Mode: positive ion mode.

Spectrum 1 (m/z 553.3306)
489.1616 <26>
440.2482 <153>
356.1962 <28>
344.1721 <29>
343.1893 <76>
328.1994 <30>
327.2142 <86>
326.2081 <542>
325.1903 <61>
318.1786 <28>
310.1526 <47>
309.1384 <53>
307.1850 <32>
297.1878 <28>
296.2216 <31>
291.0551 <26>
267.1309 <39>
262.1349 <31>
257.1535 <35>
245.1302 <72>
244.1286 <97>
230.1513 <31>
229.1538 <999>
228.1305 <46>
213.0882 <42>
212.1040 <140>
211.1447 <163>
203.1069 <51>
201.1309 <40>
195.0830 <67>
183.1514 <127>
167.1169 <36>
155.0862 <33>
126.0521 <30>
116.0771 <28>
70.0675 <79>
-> [M+H]+ of C26H44N6O7; a weak lead is CCC(C)C(NC(=O)C(N)CC(N)=O)C(=O)N1CCCC1C(=O)N1CCCC1C(=O)NC(CC(C)C)C(=O)O or something close to it. Class: Polypeptides. A better scan would help confirm this. Confidence 0.51. Elutes at 2.6 min.
Peaks:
  440.2482 C20H34N5O6+
  325.1903 C15H25N4O4+
  310.1526 C13H20N5O4+
  309.1384 C10H21N4O7+
  244.1286 C10H18N3O4+
  229.1538 C11H21N2O3+
  228.1305 C5H18N5O5+
  212.1040 C9H14N3O3+
  211.1447 C11H19N2O2+
  203.1069 C13H15O2+
Possible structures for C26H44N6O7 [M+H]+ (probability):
  CCC(C)C(NC(=O)C(N)CC(N)=O)C(=O)N1CCCC1C(=O)N1CCCC1C(=O)NC(CC(C)C)C(=O)O (0.28)
  CCC(C)C(NC(=O)C1CCCN1C(=O)C1CCCN1C(=O)C(NC(=O)C(N)CC(N)=O)C(C)CC)C(=O)O (in silico) (0.08)
  other (0.64)

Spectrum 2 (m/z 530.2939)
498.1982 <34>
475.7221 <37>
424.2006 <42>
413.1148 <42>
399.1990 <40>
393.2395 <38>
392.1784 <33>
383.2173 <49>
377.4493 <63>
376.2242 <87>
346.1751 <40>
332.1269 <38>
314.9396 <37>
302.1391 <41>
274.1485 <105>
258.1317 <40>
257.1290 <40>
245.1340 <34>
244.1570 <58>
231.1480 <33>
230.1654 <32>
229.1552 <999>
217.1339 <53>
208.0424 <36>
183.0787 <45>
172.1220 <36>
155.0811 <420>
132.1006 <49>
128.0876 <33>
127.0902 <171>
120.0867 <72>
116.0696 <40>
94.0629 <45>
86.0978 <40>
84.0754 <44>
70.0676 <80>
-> [M+H]+ of C27H39N5O6; a weak lead is CCC(C)C(NC(=O)C1CCCN1C(=O)CNC(=O)C1CCCN1C(=O)C(N)Cc1ccccc1)C(=O)O or something close to it. Class: Polypeptides. A better scan would help confirm this. Confidence 0.51. Elutes at 3.0 min.
Peaks:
  302.1391 C17H20NO4+
  274.1485 C10H20N5O4+
  229.1552 C11H21N2O3+
  217.1339 C13H17N2O+
  155.0811 C7H11N2O2+
Possible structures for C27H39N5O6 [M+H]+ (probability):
  CCC(C)C(NC(=O)C1CCCN1C(=O)CNC(=O)C1CCCN1C(=O)C(N)Cc1ccccc1)C(=O)O (0.29)
  CC(C)CC(NC(=O)C1CCCN1C(=O)CNC(=O)C1CCCN1C(=O)C(N)Cc1ccccc1)C(=O)O (in silico) (0.07)
  CCC(C)C(NC(=O)C1CCCN1C(=O)C(Cc1ccccc1)NC(=O)C1CCCN1C(=O)CN)C(=O)O (0.03)
  other (0.61)

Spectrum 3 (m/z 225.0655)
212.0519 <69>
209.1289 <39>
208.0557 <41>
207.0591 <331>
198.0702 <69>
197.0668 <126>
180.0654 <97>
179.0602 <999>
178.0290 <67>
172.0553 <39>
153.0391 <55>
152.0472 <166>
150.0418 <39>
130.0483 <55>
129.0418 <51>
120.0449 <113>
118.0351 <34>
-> [M+H]+ of C13H8N2O2, probably phenazine-1-carboxylic acid, O=C(O)c1cccc2nc3ccccc3nc12. A better scan would help confirm this. Confidence 0.70. Elutes at 2.8 min.
Peaks:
  179.0602 C12H7N2+ (CH2O2 lost)
  120.0449 C7H6NO+
Possible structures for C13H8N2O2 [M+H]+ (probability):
  phenazine-1-carboxylic acid, O=C(O)c1cccc2nc3ccccc3nc12 (0.70)
  other (0.30)

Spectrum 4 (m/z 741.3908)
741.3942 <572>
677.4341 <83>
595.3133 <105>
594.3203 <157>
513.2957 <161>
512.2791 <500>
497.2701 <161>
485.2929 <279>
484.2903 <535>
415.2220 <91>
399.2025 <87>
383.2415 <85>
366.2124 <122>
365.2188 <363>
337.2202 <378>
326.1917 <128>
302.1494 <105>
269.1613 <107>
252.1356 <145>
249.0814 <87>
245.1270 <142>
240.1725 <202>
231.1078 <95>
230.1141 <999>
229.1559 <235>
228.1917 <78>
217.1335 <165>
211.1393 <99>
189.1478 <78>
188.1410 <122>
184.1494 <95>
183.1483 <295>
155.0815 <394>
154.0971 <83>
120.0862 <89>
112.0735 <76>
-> [M+H]+ of C36H52N8O9; a weak lead is CCC(C)C(NC(=O)C1CCCN1C(=O)CNC(=O)C1CCCN1C(=O)C(N)Cc1ccccc1)C(=O)N1CCCC1C(=O)NC(CC(N)=O)C(=O)O or something close to it. Confidence 0.51. Elutes at 2.6 min.
Peaks:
  741.3942 C36H53N8O9+ precursor
  228.1917 C9H22N7+
  217.1335 C13H17N2O+
  183.1483 C10H19N2O+
  155.0815 C7H11N2O2+
  154.0971 C7H12N3O+
Possible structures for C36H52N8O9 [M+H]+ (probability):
  CCC(C)C(NC(=O)C1CCCN1C(=O)CNC(=O)C1CCCN1C(=O)C(N)Cc1ccccc1)C(=O)N1CCCC1C(=O)NC(CC(N)=O)C(=O)O (0.51)
  CC(C)CC(NC(=O)C1CCCN1C(=O)CNC(=O)C1CCCN1C(=O)C(N)Cc1ccccc1)C(=O)N1CCCC1C(=O)NC(CC(N)=O)C(=O)O (in silico) (0.03)
  other (0.46)

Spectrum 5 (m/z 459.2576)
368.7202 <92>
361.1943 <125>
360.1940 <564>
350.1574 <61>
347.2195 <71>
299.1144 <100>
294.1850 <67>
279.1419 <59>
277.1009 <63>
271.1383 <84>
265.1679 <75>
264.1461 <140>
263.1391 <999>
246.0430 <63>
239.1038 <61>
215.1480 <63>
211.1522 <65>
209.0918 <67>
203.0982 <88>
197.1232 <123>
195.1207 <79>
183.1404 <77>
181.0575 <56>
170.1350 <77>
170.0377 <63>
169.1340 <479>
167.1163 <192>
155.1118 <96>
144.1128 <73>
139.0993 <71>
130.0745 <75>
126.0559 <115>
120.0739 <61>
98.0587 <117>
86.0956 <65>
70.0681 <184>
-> Ion formula probably C24H35N4O5+. Confidence 0.65. Elutes at 2.7 min.
Peaks:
  360.1940 C19H26N3O4+ (C5H9NO lost)
  299.1144 C15H15N4O3+
  294.1850 C20H24NO+
  279.1419 C13H19N4O3+
  271.1383 C11H19N4O4+
  263.1391 C14H19N2O3+
  215.1480 C9H19N4O2+
  209.0918 C10H13N2O3+
  197.1232 C5H17N4O4+
  169.1340 C9H17N2O+
  167.1163 C9H15N2O+
  144.1128 C6H14N3O+
  126.0559 C6H8NO2+
  86.0956 C5H12N+
Possible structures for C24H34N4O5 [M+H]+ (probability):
  CC(C)C(N)C(=O)N1CCCC1C(=O)N1CCCC1C(=O)NC(Cc1ccccc1)C(=O)O (in silico) (0.11)
  other (0.89)

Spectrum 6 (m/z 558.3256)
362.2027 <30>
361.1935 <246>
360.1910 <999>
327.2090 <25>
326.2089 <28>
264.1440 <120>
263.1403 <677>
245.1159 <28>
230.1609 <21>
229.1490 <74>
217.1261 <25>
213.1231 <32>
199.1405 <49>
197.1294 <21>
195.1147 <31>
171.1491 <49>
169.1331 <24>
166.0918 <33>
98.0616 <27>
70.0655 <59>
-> Likely CC(C)C(N)C(=O)NC(C(=O)N1CCCC1C(=O)N1CCCC1C(=O)NC(Cc1ccccc1)C(=O)O)C(C)C or a close isomer (C29H43N5O6, [M+H]+). Class: Polypeptides. Confidence 0.77. Elutes at 2.7 min.
Peaks:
  171.1491 C9H19N2O+
  70.0655 C4H8N+
Possible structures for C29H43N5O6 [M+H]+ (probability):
  CC(C)C(N)C(=O)NC(C(=O)N1CCCC1C(=O)N1CCCC1C(=O)NC(Cc1ccccc1)C(=O)O)C(C)C (0.77)
  other (0.23)

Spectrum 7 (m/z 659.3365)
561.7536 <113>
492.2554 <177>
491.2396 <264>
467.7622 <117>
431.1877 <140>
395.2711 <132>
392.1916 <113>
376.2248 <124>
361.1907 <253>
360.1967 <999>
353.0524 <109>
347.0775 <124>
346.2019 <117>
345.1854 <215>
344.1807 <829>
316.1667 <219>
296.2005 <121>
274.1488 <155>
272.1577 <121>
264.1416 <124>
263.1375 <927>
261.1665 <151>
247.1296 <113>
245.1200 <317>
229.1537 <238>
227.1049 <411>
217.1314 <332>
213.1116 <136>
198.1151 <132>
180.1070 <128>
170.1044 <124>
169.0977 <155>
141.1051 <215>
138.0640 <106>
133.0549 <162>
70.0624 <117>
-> C32H47N6O9+; most likely C32H46N6O9 as [M+H]+. No structure assigned. A better scan would help confirm this. Confidence 0.83. Elutes at 2.9 min.
Peaks:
  296.2005 C20H26NO+
  274.1488 C10H20N5O4+
  229.1537 C11H21N2O3+
  170.1044 C6H12N5O+
  169.0977 C8H13N2O2+
Possible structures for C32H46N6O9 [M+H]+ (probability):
  CC(N)C(=O)N1CCCC1C(=O)NC(Cc1ccccc1)C(=O)N1CCCC1C(=O)NC(CCC(=O)O)C(=O)NC(C(=O)O)C(C)C (in silico) (0.19)
  other (0.81)

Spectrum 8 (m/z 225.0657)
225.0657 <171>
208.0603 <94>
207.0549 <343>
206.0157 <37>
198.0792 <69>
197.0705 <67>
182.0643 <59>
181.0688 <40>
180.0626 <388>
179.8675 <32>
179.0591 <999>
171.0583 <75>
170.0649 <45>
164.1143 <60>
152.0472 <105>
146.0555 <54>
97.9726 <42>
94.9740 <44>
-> [M+H]+ of C13H8N2O2, probably phenazine-1-carboxylic acid, O=C(O)c1cccc2nc3ccccc3nc12. A better scan would help confirm this. Confidence 0.73. Elutes at 2.9 min.
Peaks:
  225.0657 C13H9N2O2+ precursor
  207.0549 C13H7N2O+ (H2O lost)
  197.0705 C12H9N2O+ (CO lost)
  179.0591 C12H7N2+ (CH2O2 lost)
Possible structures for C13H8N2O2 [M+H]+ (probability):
  phenazine-1-carboxylic acid, O=C(O)c1cccc2nc3ccccc3nc12 (0.73)
  other (0.27)

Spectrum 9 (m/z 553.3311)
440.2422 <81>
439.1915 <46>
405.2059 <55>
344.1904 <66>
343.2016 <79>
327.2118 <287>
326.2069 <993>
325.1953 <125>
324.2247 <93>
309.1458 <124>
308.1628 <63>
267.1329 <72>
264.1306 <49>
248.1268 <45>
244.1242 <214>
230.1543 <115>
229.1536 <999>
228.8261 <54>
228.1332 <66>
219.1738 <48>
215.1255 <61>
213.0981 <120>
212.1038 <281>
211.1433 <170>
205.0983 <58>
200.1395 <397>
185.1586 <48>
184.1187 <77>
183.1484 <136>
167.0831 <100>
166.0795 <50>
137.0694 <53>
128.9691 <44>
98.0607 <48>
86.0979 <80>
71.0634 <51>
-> Ion formula probably C26H45N6O7+. A better scan would help confirm this. Confidence 0.67. Elutes at 2.6 min.
Peaks:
  439.1915 C18H27N6O7+
  344.1904 C14H26N5O5+
  309.1458 C15H21N2O5+
  308.1628 C15H22N3O4+
  264.1306 C8H18N5O5+
  244.1242 C5H18N5O6+
  229.1536 C11H21N2O3+
  228.1332 C10H18N3O3+
  219.1738 C15H23O+
  212.1038 C9H14N3O3+
  211.1433 C11H19N2O2+
  205.0983 C11H13N2O2+
  200.1395 C9H18N3O2+
  184.1187 C7H14N5O+
  183.1484 C10H19N2O+
  167.0831 C8H11N2O2+
  98.0607 C5H8NO+
  86.0979 C5H12N+
Possible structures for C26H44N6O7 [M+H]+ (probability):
  CCC(C)C(NC(=O)C(N)CC(N)=O)C(=O)N1CCCC1C(=O)N1CCCC1C(=O)NC(CC(C)C)C(=O)O (0.22)
  CCC(C)C(NC(=O)C1CCCN1C(=O)C1CCCN1C(=O)C(NC(=O)C(N)CC(N)=O)C(C)CC)C(=O)O (in silico) (0.06)
  other (0.72)

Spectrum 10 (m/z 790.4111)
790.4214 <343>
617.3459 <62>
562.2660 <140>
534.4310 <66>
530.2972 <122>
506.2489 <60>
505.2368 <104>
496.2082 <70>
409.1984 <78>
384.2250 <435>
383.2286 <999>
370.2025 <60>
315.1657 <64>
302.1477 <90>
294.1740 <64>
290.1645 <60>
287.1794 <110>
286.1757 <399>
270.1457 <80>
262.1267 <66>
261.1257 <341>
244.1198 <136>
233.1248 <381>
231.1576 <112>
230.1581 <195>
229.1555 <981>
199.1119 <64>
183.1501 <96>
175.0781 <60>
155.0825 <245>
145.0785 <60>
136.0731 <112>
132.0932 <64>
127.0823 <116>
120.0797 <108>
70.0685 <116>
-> [M+H]+ of C41H55N7O9; a weak lead is CCC(C)C(NC(=O)C1CCCN1C(=O)CNC(=O)C1CCCN1C(=O)C(Cc1ccccc1)NC(=O)C1CCCN1C(=O)C(N)Cc1ccc(O)cc1)C(=O)O or something close to it. Confidence 0.64. Elutes at 2.9 min.
Peaks:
  790.4214 C41H56N7O9+ precursor
  233.1248 C8H17N4O4+
  229.1555 C11H21N2O3+
  199.1119 C14H15O+
  183.1501 C10H19N2O+
  155.0825 C7H11N2O2+
  120.0797 C8H10N+
Possible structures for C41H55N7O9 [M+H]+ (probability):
  CCC(C)C(NC(=O)C1CCCN1C(=O)CNC(=O)C1CCCN1C(=O)C(Cc1ccccc1)NC(=O)C1CCCN1C(=O)C(N)Cc1ccc(O)cc1)C(=O)O (0.64)
  CC(C)CC(NC(=O)C1CCCN1C(=O)CNC(=O)C1CCCN1C(=O)C(Cc1ccccc1)NC(=O)C1CCCN1C(=O)C(N)Cc1ccc(O)cc1)C(=O)O (in silico) (0.03)
  other (0.33)

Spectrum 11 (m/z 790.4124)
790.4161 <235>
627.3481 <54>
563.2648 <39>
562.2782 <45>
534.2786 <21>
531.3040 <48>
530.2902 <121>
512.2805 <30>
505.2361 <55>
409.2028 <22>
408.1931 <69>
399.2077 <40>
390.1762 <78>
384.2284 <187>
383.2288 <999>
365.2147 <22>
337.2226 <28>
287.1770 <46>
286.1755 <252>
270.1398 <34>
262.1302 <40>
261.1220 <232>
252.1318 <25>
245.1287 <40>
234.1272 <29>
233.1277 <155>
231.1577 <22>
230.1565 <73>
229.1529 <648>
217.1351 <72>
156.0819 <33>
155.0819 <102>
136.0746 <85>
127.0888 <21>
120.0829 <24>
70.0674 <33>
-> Likely CCC(C)C(NC(=O)C1CCCN1C(=O)CNC(=O)C1CCCN1C(=O)C(Cc1ccccc1)NC(=O)C1CCCN1C(=O)C(N)Cc1ccc(O)cc1)C(=O)O or a close isomer (C41H55N7O9, [M+H]+). Confidence 0.72. Elutes at 3.0 min.
Peaks:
  790.4161 C41H56N7O9+ precursor
  245.1287 C14H17N2O2+
  233.1277 C13H17N2O2+
  229.1529 C11H21N2O3+
  217.1351 C13H17N2O+
  155.0819 C7H11N2O2+
  136.0746 C8H10NO+
Possible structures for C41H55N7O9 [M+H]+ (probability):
  CCC(C)C(NC(=O)C1CCCN1C(=O)CNC(=O)C1CCCN1C(=O)C(Cc1ccccc1)NC(=O)C1CCCN1C(=O)C(N)Cc1ccc(O)cc1)C(=O)O (0.72)
  other (0.28)

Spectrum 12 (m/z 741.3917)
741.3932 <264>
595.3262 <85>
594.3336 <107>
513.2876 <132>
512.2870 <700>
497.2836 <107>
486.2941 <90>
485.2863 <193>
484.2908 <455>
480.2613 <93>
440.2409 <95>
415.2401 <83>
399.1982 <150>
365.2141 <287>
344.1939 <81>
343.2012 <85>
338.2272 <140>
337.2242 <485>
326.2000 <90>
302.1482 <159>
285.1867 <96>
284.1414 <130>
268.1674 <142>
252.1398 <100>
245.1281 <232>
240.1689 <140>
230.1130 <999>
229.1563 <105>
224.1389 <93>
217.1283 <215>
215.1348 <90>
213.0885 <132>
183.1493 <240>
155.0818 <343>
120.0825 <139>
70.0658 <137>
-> [M+H]+ of C36H52N8O9; a weak lead is CCC(C)C(NC(=O)C1CCCN1C(=O)CNC(=O)C1CCCN1C(=O)C(N)Cc1ccccc1)C(=O)N1CCCC1C(=O)NC(CC(N)=O)C(=O)O or something close to it. Confidence 0.67. Elutes at 2.6 min.
Peaks:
  741.3932 C36H53N8O9+ precursor
  224.1389 C11H18N3O2+
  217.1283 C8H17N4O3+
  183.1493 C10H19N2O+
  155.0818 C7H11N2O2+
  120.0825 C8H10N+
  70.0658 C4H8N+
Possible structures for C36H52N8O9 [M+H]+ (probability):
  CCC(C)C(NC(=O)C1CCCN1C(=O)CNC(=O)C1CCCN1C(=O)C(N)Cc1ccccc1)C(=O)N1CCCC1C(=O)NC(CC(N)=O)C(=O)O (0.67)
  other (0.33)

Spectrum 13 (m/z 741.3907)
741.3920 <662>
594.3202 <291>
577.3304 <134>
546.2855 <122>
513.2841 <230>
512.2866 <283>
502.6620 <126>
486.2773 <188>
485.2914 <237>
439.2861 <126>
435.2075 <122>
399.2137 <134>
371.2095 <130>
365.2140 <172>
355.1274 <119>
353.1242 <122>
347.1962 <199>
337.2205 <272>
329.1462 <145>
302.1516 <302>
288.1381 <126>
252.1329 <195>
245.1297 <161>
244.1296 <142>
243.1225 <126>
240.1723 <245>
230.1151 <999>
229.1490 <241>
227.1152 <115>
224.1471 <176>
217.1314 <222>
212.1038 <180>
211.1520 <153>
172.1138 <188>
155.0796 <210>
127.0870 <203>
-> Ion formula probably C36H53N8O9+. Confidence 0.58. Elutes at 2.7 min.
Peaks:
  741.3920 C36H53N8O9+ precursor
  212.1038 C9H14N3O3+
  172.1138 C12H14N+
  127.0870 C6H11N2O+
Possible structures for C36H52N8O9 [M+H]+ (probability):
  CCC(C)C(NC(=O)C1CCCN1C(=O)CNC(=O)C1CCCN1C(=O)C(N)Cc1ccccc1)C(=O)N1CCCC1C(=O)NC(CC(N)=O)C(=O)O (0.32)
  other (0.68)

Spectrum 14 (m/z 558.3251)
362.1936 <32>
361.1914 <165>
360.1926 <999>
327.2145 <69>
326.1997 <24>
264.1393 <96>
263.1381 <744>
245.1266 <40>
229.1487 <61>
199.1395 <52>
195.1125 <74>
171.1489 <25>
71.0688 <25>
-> Likely CC(C)C(N)C(=O)NC(C(=O)N1CCCC1C(=O)N1CCCC1C(=O)NC(Cc1ccccc1)C(=O)O)C(C)C or a close isomer (C29H43N5O6, [M+H]+). Class: Polypeptides. Confidence 0.76. Elutes at 2.7 min.
Peaks:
  360.1926 C19H26N3O4+
  195.1125 C10H15N2O2+
Possible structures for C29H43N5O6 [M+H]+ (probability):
  CC(C)C(N)C(=O)NC(C(=O)N1CCCC1C(=O)N1CCCC1C(=O)NC(Cc1ccccc1)C(=O)O)C(C)C (0.76)
  other (0.24)

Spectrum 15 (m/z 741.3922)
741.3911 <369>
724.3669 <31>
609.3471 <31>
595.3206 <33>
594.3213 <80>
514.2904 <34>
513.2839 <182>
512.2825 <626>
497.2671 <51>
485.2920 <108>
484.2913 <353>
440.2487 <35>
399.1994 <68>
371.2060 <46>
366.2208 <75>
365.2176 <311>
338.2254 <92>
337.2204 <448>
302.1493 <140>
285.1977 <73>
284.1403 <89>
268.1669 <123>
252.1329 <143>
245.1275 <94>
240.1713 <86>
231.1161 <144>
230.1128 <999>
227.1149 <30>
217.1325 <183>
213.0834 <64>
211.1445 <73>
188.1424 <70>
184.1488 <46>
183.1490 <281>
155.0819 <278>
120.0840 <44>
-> [M+H]+ of C36H52N8O9; a weak lead is CCC(C)C(NC(=O)C1CCCN1C(=O)CNC(=O)C1CCCN1C(=O)C(N)Cc1ccccc1)C(=O)N1CCCC1C(=O)NC(CC(N)=O)C(=O)O or something close to it. Confidence 0.54. Elutes at 2.7 min.
Peaks:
  741.3911 C36H53N8O9+ precursor
  240.1713 C12H22N3O2+
  217.1325 C13H17N2O+
  211.1445 C11H19N2O2+
  188.1424 C13H18N+
  183.1490 C10H19N2O+
  155.0819 C7H11N2O2+
Possible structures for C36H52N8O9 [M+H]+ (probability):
  CCC(C)C(NC(=O)C1CCCN1C(=O)CNC(=O)C1CCCN1C(=O)C(N)Cc1ccccc1)C(=O)N1CCCC1C(=O)NC(CC(N)=O)C(=O)O (0.54)
  CC(C)CC(NC(=O)C1CCCN1C(=O)CNC(=O)C1CCCN1C(=O)C(N)Cc1ccccc1)C(=O)N1CCCC1C(=O)NC(CC(N)=O)C(=O)O (in silico) (0.03)
  other (0.43)

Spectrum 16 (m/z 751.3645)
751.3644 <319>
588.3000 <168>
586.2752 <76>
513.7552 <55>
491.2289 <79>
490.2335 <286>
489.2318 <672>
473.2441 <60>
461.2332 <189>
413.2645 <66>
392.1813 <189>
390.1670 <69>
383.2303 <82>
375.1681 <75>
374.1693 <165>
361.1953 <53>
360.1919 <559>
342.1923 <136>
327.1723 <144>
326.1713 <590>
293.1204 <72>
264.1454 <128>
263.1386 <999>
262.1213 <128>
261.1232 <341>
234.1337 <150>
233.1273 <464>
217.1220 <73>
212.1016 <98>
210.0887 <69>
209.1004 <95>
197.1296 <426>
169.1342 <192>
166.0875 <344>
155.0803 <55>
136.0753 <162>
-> Ion formula probably C38H51N6O10+. A better scan would help confirm this. Confidence 0.67. Elutes at 2.8 min.
Peaks:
  751.3644 C38H51N6O10+ precursor
  263.1386 C14H19N2O3+
  261.1232 C14H17N2O3+
  233.1273 C13H17N2O2+
  212.1016 C9H14N3O3+
  197.1296 C10H17N2O2+
  169.1342 C9H17N2O+
  166.0875 C9H12NO2+
  136.0753 C8H10NO+
Possible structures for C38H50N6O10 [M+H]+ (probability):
  CC(C)C(NC(=O)C1CCCN1C(=O)C(N)Cc1ccc(O)cc1)C(=O)NC(CCC(=O)O)C(=O)N1CCCC1C(=O)NC(Cc1ccccc1)C(=O)O (0.49)
  other (0.51)

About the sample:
Species: Pseudomonas aeruginosa
Acquired on: microTOF LC
Strain: PA14
Extract: ethyl acetate/methanol
Genotype: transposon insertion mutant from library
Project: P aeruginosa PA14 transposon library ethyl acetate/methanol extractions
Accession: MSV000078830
